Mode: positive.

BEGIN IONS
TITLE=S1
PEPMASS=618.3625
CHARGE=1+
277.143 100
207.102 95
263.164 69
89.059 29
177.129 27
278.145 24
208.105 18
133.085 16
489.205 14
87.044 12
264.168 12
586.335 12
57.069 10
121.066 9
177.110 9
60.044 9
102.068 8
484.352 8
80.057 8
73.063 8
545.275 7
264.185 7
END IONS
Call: Ion formula probably C34H52NO9+. Another ion of the same compound would help confirm this. (p = 0.77). tR 361 s.
Peak assignments: 586.335 C33H48NO8+ | 545.275 C30H41O9+ | 277.143 C16H21O4+ | 263.164 C16H23O3+ | 207.102 C12H15O3+ | 121.066 C8H9O+ | 87.044 C4H7O2+ | 60.044 C2H6NO+

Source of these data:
Mass spectrometer: 6545 Q-TOF LC/MS
Study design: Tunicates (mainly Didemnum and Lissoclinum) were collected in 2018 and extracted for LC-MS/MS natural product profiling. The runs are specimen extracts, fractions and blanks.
Sample: method: Agilent 6545 Q-TOF LC/MS; run type: blank
Dataset: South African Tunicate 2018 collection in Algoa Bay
